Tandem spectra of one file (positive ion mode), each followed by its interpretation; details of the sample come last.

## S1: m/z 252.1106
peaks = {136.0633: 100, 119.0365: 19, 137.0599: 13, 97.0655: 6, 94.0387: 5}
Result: Small ions: 97.0655 C6H9O+. Tentative formulas, best first: C8H19N3O4P+ (score 0.48, explains 90%). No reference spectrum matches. RT 0.5 min.

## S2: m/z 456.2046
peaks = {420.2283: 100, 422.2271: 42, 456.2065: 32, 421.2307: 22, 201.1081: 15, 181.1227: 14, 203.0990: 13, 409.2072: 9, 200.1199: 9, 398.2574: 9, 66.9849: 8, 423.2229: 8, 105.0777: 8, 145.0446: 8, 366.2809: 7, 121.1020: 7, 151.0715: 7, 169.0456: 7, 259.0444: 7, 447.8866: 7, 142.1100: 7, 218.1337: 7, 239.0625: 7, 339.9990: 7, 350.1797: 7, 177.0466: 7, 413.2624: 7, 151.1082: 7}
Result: Ion formula probably C25H31ClN3O3+. (p = 0.79). RT 5.9 min.
Peak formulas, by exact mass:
- 121.1020: C9H13+
- 151.1082: C5H15N2O3+
- 177.0466: C11H10Cl+
- 181.1227: C11H17O2+
- 200.1199: C11H19ClN+
- 239.0625: C16H12Cl+
- 420.2283: C25H30N3O3+
- 456.2065: C25H31ClN3O3+ (precursor)

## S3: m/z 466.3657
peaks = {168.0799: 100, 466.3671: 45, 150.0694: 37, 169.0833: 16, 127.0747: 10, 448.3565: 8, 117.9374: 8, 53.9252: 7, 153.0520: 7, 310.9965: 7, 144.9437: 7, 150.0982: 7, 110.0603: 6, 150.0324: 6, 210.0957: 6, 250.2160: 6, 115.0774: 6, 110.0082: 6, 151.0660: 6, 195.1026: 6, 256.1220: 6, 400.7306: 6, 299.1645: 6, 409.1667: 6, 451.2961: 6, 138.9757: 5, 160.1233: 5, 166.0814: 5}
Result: Small ions: 110.0603 C6H8NO+. No formula scored well. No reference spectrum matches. RT 6.7 min.

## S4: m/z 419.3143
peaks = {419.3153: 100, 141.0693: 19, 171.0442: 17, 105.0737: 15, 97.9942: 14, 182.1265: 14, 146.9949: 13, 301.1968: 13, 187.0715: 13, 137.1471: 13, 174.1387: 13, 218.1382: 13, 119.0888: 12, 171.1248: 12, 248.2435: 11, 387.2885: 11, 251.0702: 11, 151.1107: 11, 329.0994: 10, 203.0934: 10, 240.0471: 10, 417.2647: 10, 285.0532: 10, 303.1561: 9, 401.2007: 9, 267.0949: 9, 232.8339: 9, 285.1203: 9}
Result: Ion formula probably C26H43O4+. RT 7.3 min.

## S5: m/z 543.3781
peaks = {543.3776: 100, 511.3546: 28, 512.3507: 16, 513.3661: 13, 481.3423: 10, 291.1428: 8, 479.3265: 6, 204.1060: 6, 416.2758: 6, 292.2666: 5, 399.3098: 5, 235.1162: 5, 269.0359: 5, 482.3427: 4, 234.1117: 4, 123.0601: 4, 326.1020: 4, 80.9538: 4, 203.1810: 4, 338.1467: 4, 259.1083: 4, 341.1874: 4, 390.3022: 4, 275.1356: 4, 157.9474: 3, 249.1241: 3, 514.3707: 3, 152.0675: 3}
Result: Ion formula probably C32H51N2O5+. RT 7.3 min.

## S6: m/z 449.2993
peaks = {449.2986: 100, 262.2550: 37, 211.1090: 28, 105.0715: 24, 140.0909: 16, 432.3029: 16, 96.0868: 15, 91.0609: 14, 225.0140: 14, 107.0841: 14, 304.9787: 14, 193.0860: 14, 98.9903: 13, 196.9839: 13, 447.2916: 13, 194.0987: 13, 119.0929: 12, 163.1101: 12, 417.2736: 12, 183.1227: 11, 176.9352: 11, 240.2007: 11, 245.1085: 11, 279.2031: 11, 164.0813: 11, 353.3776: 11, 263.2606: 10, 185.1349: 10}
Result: Losses from the precursor: CH4O to 417.2736. No formula scored well. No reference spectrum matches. RT 7.5 min.

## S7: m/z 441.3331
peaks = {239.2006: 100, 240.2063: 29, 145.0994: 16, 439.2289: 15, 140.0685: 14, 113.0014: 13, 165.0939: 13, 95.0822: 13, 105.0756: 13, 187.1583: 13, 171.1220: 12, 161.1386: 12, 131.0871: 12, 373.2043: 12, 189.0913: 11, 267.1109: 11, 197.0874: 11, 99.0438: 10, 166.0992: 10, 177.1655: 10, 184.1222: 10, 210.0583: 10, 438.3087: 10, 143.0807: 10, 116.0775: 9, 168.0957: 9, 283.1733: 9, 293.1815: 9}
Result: Small ions: 143.0807 C6H11N2O2+. No formula scored well. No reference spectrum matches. RT 7.7 min.

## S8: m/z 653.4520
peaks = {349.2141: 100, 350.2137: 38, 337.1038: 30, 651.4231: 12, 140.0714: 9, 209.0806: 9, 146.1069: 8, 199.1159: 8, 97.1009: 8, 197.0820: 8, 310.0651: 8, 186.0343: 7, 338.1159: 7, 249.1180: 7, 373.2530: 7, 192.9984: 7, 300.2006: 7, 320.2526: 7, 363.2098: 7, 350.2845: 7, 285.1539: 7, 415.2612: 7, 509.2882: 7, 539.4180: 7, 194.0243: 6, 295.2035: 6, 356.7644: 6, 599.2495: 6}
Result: Small ions: 140.0714 C7H10NO2+, 97.1009 C7H13+. No formula scored well. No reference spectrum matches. RT 7.8 min.

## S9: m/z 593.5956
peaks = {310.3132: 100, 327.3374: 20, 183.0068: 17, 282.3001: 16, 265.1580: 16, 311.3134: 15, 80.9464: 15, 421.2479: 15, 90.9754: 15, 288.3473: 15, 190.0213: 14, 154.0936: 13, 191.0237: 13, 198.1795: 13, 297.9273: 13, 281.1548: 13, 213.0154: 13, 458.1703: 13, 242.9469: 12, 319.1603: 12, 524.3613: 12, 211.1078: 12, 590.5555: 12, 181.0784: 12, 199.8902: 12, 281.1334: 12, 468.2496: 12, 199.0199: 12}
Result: Ion formula probably C38H77N2O2+. Much of the strong signal is not assigned to this ion. RT 10.5 min.

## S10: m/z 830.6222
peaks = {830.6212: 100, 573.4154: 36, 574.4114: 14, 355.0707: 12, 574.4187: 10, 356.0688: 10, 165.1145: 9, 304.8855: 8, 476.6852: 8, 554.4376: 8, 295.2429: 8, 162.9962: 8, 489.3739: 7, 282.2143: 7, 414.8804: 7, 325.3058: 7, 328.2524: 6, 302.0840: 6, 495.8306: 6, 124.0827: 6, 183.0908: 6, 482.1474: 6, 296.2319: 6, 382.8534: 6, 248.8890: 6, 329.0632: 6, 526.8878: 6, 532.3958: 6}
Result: No formula scored well. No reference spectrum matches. RT 11.9 min.

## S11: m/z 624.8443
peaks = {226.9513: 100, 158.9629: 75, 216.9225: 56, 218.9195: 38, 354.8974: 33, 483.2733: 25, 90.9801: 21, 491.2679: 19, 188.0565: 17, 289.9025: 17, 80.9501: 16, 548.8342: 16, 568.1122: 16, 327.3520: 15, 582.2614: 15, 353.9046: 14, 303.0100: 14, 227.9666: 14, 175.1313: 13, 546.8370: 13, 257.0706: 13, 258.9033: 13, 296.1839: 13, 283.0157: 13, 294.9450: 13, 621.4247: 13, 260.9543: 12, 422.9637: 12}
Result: Likely inorganic or metal-containing ion. (p = 0.65). RT 13.1 min.

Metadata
Source given for the study: Porites
Mass spectrometer: maXis
This injection: method: maXis QTOF
Study: Coral Interface Metabolomics
Tags: Coral
